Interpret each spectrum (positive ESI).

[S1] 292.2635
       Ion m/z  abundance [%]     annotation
       80.0488             25       C5H6N+
       97.0652              2       C6H9O+
      119.0859              2       C9H11+
      179.0662              2
      292.2640            100 C19H34NO+ precursor
Call: C19H34NO+; most likely C19H33NO as [M+H]+. No structure assigned. Estimated probability 0.76. RT = 286 s

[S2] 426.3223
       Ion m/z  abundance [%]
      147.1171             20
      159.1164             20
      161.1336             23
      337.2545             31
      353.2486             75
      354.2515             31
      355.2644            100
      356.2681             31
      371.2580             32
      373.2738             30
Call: Likely cholic acid, CC(CCC(=O)O)C1CCC2C3C(O)CC4CC(O)CCC4(C)C3CC(O)C12C or a close isomer (C24H40O5, [M+NH4]+). RT = 291 s

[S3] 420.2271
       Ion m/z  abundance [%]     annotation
      130.0647             15       C9H8N+
      137.0956              2
      166.0869             28    C9H12NO2+
      167.0887              3
      180.1037              5
      236.1265              2
      277.1319              3
      280.1200              2
      295.1442            100  C18H19N2O2+
      296.1460             19
Call: Best ion formula, uncertain: C25H30N3O3+. Estimated probability 0.61. RT = 306 s

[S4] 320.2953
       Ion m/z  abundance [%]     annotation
       69.0709              1
       80.0494             13       C5H6N+
       81.0537              1
      320.2954            100 C21H38NO+ precursor
Call: C21H38NO+; most likely C21H38NO as [M]+. No structure assigned. Class: Pyridines and derivatives. Estimated probability 0.84. RT = 316 s.
Possible structures for C21H38NO [M]+ (probability): 16-pyridin-1-ium-1-ylhexadecan-1-ol, OCCCCCCCCCCCCCCCC[n+]1ccccc1 (0.16); not listed (0.84)

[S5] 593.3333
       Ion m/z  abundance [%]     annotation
      124.0754              7     C7H10NO+
      180.1020            100   C10H14NO2+
      181.1046             11
      301.1555              6  C17H21N2O3+
      303.1707             54  C17H23N2O3+
      304.1740             12
      343.1657             23  C19H23N2O4+
      344.1725             13 C19H24N2O4+•
      468.2504             13
      469.2505              4  C30H33N2O3+
Call: [M+H]+ of C33H44N4O6; best candidate, uncertain: Urobilinogen, CCC1=C(C)C(Cc2[nH]c(Cc3[nH]c(CC4NC(=O)C(C)=C4CC)c(C)c3CCC(=O)O)c(CCC(=O)O)c2C)NC1=O. Estimated probability 0.65. RT = 319 s.
Possible structures for C33H44N4O6 [M+H]+ (probability): Urobilinogen, CCC1=C(C)C(Cc2[nH]c(Cc3[nH]c(CC4NC(=O)C(C)=C4CC)c(C)c3CCC(=O)O)c(CCC(=O)O)c2C)NC1=O (0.65); CCC1=C(C)C(Cc2[nH]c(Cc3[nH]c(CC4NC(=O)C(CC)=C4C)c(C)c3CCC(=O)O)c(CCC(=O)O)c2C)NC1=O (0.06); not listed (0.29)

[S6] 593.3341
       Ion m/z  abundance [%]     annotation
      124.0754              6     C7H10NO+
      180.1022            100   C10H14NO2+
      181.1053             11
      301.1554              6  C17H21N2O3+
      303.1710             59  C17H23N2O3+
      304.1740             11
      343.1657             20  C19H23N2O4+
      344.1721             11 C19H24N2O4+•
      468.2497             12  C26H34N3O5+
      469.2537              3
Call: [M+H]+ of C33H44N4O6; best candidate, uncertain: Urobilinogen, CCC1=C(C)C(Cc2[nH]c(Cc3[nH]c(CC4NC(=O)C(C)=C4CC)c(C)c3CCC(=O)O)c(CCC(=O)O)c2C)NC1=O. Class: Tetrapyrroles and derivatives. Estimated probability 0.65. RT = 322 s.
Possible structures for C33H44N4O6 [M+H]+ (probability): Urobilinogen, CCC1=C(C)C(Cc2[nH]c(Cc3[nH]c(CC4NC(=O)C(C)=C4CC)c(C)c3CCC(=O)O)c(CCC(=O)O)c2C)NC1=O (0.65); CCC1=C(C)C(Cc2[nH]c(Cc3[nH]c(CC4NC(=O)C(CC)=C4C)c(C)c3CCC(=O)O)c(CCC(=O)O)c2C)NC1=O (0.06); not listed (0.29)

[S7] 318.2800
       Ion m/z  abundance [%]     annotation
       80.0493             21       C5H6N+
       83.0854              2       C6H11+
       95.0864              1
       97.0644              2       C6H9O+
      123.0818              2
      149.0670              1
      150.0648              2
      165.0920              1
      180.1003              2
      318.2798            100 C21H36NO+ precursor
Call: C21H36NO+; most likely C21H36NO as [M]+. No structure assigned. Estimated probability 0.72. RT = 324 s.
Possible structures for C21H36NO [M]+ (probability): 16-pyridin-1-ium-1-ylhexadecanal, O=CCCCCCCCCCCCCCCC[n+]1ccccc1 (0.18); CC(=O)CCCCCCCCCCCCCC[n+]1ccccc1 (in silico) (0.13); not listed (0.69)

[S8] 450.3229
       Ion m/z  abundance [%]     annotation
      121.1004             17       C9H13+
      149.1318             20      C11H17+
      159.1172             18      C12H15+
      161.1313             17      C12H17+
      215.1803             26      C16H23+
      229.1588             23     C16H21O+
      321.2590             42      C24H33+
      339.2688             62     C24H35O+
      414.3005            100 C26H40NO3+ (loss of 2 H2O)
      415.3066             23
Call: Likely Glycoursodeoxycholic acid, CC(CCC(=O)NCC(=O)O)C1CCC2C3C(O)CC4CC(O)CCC4(C)C3CCC12C (C26H43NO5, [M+H]+). Estimated probability 0.71. RT = 325 s.
Possible structures for C26H43NO5 [M+H]+ (probability): Glycoursodeoxycholic acid, CC(CCC(=O)NCC(=O)O)C1CCC2C3C(O)CC4CC(O)CCC4(C)C3CCC12C (0.71); glycodeoxycholic acid, CC(CCC(=O)NCC(=O)O)C1CCC2C3CCC4CC(O)CCC4(C)C3CC(O)C12C (0.03); not listed (0.26)

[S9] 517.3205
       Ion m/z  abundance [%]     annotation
      145.1009              8      C11H13+
      159.1174              6      C12H15+
      213.1638             14      C16H21+
      255.2088              7
      365.3224             30     C24H45S+
      366.3243             11
      383.3323             19    C24H47OS+
      384.3335              7
      463.2872            100 C27H43O4S+ (loss of 3 H2O)
      464.2908             31
Call: C27H49O7S+; most likely C27H48O7S as [M+H]+. No structure assigned. Class: Steroids and steroid derivatives. Estimated probability 0.87. RT = 334 s.
Possible structures for C27H48O7S [M+H]+ (probability): CC(CCCC(C)C1CCC2C3C(O)CC4CC(O)CCC4(C)C3CC(O)C12C)COS(=O)(=O)O (in silico) (0.13); not listed (0.87)

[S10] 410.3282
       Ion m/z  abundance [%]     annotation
       95.0846             17       C7H11+
      135.1165             22      C10H15+
      147.1176             19
      161.1334             18
      201.1636             15      C15H21+
      221.1547             18
      247.1688             19
      357.2799            100 C24H37O2+ (loss of 2 H2O + NH3)
      358.2832             29
      395.2965             16
Call: Likely Deoxycholic acid, CC(CCC(=O)O)C1CCC2C3CCC4CC(O)CCC4(C)C3CC(O)C12C or a close isomer (C24H40O4, [M+NH4]+). Estimated probability 0.82. RT = 364 s.
Possible structures for C24H40O4 [M+NH4]+ (probability): Deoxycholic acid, CC(CCC(=O)O)C1CCC2C3CCC4CC(O)CCC4(C)C3CC(O)C12C (0.40); Hyodeoxycholic acid, CC(CCC(=O)O)C1CCC2C3CC(O)C4CC(O)CCC4(C)C3CCC12C (0.08); ChenoDeoxyCholic acid, CC(CCC(=O)O)C1CCC2C3C(O)CC4CC(O)CCC4(C)C3CCC12C (0.08); CC(CCC(=O)O)C1CCC2C3CCC4CC(O)CCC4(C)C3C(O)CC12C (0.04); 11beta,12beta-Dihydroxy-5beta-cholan-24-oic Acid, CC(CCC(=O)O)C1CCC2C3CCC4CCCCC4(C)C3C(O)C(O)C12C (0.04); not listed (0.36)

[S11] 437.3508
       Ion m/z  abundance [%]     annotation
      116.0713             19    C5H10NO2+
      135.1167             24      C10H15+
      158.0929             44   C6H12N3O2+
      161.1325             19      C12H17+
      175.1179             34   C6H15N4O2+
      215.1805             17
      357.2781             22
      378.3009             20 C23H40NO3+ (loss of CH5N3)
      383.3311             30
      437.3492            100 C24H45N4O3+ precursor
Call: Best ion formula, uncertain: C24H45N4O3+. Estimated probability 0.56. RT = 365 s

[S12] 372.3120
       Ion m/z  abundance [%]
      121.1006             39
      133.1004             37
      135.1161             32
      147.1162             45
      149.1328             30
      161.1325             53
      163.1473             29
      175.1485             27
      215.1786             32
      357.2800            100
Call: Small ions: 163.1473 C12H19+, 161.1325 C12H17+, 149.1328 C11H17+, 147.1162 C11H15+, 135.1161 C10H15+, 133.1004 C10H13+, 121.1006 C9H13+. Formula: undetermined. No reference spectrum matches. RT = 370 s

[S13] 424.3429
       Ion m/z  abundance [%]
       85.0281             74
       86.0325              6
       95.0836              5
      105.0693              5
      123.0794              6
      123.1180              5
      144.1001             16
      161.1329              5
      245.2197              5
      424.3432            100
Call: Ranked ion formulas (unconfirmed): C25H46NO4+ 0.66. Assuming C25H46NO4+: peaks explained: 161.1329 C12H17+, 123.0794 C8H11O+, 105.0693 C8H9+, 85.0281 C4H5O2+. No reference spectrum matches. RT = 389 s

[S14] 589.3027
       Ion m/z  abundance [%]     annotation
      124.0749              5     C7H10NO+
      180.1022             44   C10H14NO2+
      297.1235              4  C17H17N2O3+
      299.1393            100  C17H19N2O3+
      300.1440             19
      301.1541             22  C17H21N2O3+
      302.1557              4
      303.1709             21  C17H23N2O3+
      464.2185             18  C26H30N3O5+
      465.2213              6
Call: [M+H]+ of C33H40N4O6; a weak lead is C=CC1=C(C)C(Cc2[nH]c(Cc3[nH]c(C=C4NC(=O)C(C)=C4CC)c(C)c3CCC(=O)O)c(CCC(=O)O)c2C)NC1=O or something close to it. Estimated probability 0.51. RT = 415 s

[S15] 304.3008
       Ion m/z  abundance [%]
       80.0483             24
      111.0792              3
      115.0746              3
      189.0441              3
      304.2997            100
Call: Best ion formula, uncertain: C21H38N+. RT = 420 s

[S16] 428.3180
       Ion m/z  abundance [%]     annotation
       93.0671              5
       95.0838              6
      109.1004              5       C8H13+
      120.0806            100      C8H10N+
      121.0836             12
      131.0488              4       C9H7O+
      133.1010              5      C10H13+
      166.0871             40
      167.0892              7
      223.0937              5
Call: C27H42NO3+; most likely C27H41NO3 as [M+H]+. No structure assigned. Class: Carboxylic acids and derivatives. This scan alone may not settle the call. Estimated probability 0.90. RT = 480 s

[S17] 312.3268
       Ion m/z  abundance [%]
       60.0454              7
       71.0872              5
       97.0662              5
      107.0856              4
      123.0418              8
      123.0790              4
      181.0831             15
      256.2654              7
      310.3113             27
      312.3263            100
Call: C20H42NO+; most likely C20H41NO as [M+H]+. No structure assigned. RT = 539 s

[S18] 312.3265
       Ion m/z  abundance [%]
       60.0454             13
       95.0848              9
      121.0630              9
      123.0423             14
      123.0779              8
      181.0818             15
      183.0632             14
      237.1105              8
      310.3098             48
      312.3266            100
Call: Best ion formula, uncertain: C20H42NO+. This scan alone may not settle the call. RT = 541 s

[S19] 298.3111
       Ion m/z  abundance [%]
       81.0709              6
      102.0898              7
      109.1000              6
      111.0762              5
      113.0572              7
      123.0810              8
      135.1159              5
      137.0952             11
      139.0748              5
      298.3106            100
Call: Best ion formula, uncertain: C19H40NO+. RT = 554 s

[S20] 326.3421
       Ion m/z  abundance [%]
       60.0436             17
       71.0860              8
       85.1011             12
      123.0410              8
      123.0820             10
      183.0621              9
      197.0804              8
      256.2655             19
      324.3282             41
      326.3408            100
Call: Best ion formula, uncertain: C21H44NO+. RT = 561 s

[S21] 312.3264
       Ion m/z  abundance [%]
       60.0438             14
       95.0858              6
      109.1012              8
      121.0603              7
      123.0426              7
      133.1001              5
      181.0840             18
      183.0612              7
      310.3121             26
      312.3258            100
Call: Best ion formula, uncertain: C20H42NO+. This scan alone may not settle the call. RT = 572 s

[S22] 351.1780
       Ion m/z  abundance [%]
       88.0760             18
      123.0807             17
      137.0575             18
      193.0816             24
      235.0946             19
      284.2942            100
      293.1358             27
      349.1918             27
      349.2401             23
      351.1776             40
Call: Best ion formula, uncertain: C17H28NaO6+. This scan alone may not settle the call. RT = 576 s

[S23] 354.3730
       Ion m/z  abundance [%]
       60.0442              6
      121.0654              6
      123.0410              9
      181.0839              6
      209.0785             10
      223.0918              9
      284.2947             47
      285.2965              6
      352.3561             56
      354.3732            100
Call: Best ion formula, uncertain: C23H48NO+. RT = 584 s

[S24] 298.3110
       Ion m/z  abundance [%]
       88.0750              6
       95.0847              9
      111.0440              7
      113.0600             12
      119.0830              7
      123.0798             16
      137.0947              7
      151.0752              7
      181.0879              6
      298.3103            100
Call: C19H40NO+; most likely C19H39NO as [M+H]+. No structure assigned. RT = 585 s

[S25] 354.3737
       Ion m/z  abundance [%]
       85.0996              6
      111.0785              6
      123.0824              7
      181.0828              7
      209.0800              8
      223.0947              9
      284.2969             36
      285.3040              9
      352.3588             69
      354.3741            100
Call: Best ion formula, uncertain: C23H48NO+. This scan alone may not settle the call. RT = 586 s

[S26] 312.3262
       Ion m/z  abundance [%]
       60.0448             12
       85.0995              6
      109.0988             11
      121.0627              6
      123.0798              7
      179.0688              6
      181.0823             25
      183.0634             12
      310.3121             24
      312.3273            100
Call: Best ion formula, uncertain: C20H42NO+. This scan alone may not settle the call. RT = 603 s

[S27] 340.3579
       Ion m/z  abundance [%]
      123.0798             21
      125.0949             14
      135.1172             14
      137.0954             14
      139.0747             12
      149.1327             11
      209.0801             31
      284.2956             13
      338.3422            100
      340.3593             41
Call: Best ion formula, uncertain: C22H46NO+. RT = 604 s

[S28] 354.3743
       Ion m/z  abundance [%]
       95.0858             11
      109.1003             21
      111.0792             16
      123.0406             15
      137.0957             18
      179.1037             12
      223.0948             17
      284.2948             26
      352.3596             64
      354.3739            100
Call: Best ion formula, uncertain: C23H48NO+. This scan alone may not settle the call. RT = 617 s

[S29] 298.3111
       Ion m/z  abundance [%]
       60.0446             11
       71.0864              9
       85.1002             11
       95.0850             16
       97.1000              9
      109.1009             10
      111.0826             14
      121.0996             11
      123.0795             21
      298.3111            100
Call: Best ion formula, uncertain: C19H40NO+. RT = 618 s

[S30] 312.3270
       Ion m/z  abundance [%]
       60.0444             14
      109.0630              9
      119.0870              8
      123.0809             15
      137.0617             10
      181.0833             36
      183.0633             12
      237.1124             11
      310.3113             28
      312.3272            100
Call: Best ion formula, uncertain: C20H42NO+. This scan alone may not settle the call. RT = 636 s

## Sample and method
Sample origin: Homo sapiens
Mass spectrometer: maXis
Preparation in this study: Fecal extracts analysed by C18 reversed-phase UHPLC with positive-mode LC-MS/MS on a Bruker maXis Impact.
Material: feces
Method: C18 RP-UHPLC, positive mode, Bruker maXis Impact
Treatment: baseline before ketone supplementation
Time: baseline
Title: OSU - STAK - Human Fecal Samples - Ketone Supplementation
Tags: fecal, ketone, human
